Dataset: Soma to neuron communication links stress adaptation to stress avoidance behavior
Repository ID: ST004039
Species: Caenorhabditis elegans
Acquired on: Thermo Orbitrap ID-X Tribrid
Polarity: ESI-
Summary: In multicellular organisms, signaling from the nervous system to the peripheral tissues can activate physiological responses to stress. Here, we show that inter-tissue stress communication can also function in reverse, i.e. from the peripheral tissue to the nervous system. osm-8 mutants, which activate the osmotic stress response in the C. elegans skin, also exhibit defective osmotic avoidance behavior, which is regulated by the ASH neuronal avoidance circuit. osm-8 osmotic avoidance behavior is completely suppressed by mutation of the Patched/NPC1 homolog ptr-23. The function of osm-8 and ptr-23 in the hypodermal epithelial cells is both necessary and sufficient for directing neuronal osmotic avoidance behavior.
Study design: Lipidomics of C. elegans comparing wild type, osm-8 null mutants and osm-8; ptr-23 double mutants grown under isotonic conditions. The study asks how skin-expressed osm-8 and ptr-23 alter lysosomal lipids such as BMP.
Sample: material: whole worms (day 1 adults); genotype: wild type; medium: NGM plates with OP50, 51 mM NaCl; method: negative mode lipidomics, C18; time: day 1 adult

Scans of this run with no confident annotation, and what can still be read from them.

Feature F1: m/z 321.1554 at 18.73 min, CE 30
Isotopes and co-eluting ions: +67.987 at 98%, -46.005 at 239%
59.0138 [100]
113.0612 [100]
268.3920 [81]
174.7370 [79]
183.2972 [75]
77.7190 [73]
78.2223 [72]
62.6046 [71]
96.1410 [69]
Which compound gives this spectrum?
Ion formula C14H25O8-; adduct and structure open. A better scan would help confirm this. Much of the strong signal is not assigned to this ion.

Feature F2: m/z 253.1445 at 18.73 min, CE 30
209.1556 [100] C13H21O2- (loss of CO2)
253.1448 [36] precursor
96.3268 [32]
60.6319 [32]
Which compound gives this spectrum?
C14H21O4-; most likely C14H22O4 as [M-H]-. No structure assigned. A better scan would help confirm this. The spectrum may be mixed.
Candidates for C14H22O4 [M-H]-, with the chance of each: C=C1C(=O)OC(CCCCCCCC)C1C(=O)O 23%; 4-methyl-2-octyl-5-oxo-2H-furan-3-carboxylic acid, CCCCCCCCC1OC(=O)C(C)=C1C(=O)O 5%; something else 72%

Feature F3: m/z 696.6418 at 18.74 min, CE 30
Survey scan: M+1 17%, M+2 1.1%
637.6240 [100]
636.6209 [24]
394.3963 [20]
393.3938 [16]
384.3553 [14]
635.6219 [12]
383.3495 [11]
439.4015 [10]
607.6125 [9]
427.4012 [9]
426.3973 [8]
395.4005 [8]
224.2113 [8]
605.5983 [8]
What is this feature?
Likely inorganic or metal-containing ion. A better scan would help confirm this.

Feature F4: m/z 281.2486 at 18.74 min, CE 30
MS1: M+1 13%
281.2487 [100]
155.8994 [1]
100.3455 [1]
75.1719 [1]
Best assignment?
Ion formula C18H33O2-; adduct and structure open. May be an in-source fragment.

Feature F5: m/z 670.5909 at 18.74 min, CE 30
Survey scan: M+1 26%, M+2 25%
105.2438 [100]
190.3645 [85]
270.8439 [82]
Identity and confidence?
Ion formula C41H81ClNO3-; adduct and structure open. This ion alone may not settle the call. Much of the strong signal is not assigned to this ion.

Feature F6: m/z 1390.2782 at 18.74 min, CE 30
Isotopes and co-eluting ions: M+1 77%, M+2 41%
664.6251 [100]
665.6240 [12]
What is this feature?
Best ion formula, uncertain: C86H169N2O10-. This ion alone may not settle the call. Much of the strong signal is not assigned to this ion.

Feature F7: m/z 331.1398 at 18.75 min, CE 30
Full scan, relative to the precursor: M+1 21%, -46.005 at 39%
59.0138 [100] C2H3O2-
271.1190 [18] C13H19O6- (loss of C2H4O2)
212.5213 [14]
117.1609 [12]
145.2781 [12]
63.4457 [12]
64.5108 [12]
Which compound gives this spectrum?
Ion formula C15H23O8-; adduct and structure open.

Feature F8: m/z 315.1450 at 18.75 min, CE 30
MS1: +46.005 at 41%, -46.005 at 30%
59.0138 [100] C2H3O2-
87.0089 [22] C3H3O3-
98.4355 [18]
62.1235 [18]
62.6637 [16]
What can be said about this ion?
Best ion formula, uncertain: C15H23O7-.

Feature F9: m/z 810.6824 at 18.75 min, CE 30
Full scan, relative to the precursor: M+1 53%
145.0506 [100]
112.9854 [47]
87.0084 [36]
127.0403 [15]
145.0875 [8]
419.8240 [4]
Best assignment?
No annotation.

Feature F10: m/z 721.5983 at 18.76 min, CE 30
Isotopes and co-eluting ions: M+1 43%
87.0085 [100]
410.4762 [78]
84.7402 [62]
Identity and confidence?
Best ion formula, uncertain: C44H81O7-. A better scan would help confirm this. Much of the strong signal is not assigned to this ion.

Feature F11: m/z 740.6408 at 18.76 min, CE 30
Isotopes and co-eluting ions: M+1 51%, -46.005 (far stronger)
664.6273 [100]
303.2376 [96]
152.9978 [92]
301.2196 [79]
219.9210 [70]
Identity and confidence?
Best ion formula, uncertain: C44H86NO7-. This ion alone may not settle the call. Much of the strong signal is not assigned to this ion.

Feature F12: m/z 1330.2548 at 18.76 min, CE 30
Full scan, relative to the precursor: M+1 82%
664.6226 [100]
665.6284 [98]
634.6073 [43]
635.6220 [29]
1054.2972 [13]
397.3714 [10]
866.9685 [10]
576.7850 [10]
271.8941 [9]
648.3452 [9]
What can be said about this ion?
Best ion formula, uncertain: C84H165N2O8-. This ion alone may not settle the call. Much of the strong signal is not assigned to this ion.

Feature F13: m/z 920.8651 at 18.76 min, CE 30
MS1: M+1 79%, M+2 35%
664.6257 [100] C42H82NO4-
141.0174 [17]
283.2641 [15] C18H35O2-
665.6279 [14]
255.1963 [11] C15H27O3-
284.2669 [11]
422.4003 [6] C27H52NO2-
144.1159 [6]
What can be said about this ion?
Best ion formula, uncertain: C58H114NO6-. A better scan would help confirm this.

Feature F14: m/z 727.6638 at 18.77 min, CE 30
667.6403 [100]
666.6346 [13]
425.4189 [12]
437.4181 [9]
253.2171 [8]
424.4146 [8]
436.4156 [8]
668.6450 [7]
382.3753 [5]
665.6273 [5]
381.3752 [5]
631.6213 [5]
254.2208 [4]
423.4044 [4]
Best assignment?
Ion formula C44H88NO6-; adduct and structure open. What was isolated is the M+1 isotope of that ion. The spectrum may be mixed.

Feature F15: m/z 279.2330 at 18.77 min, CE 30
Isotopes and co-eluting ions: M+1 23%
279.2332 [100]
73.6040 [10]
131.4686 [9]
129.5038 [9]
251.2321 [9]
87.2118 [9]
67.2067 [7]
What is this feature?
Best ion formula, uncertain: C18H31O2-. This ion alone may not settle the call.
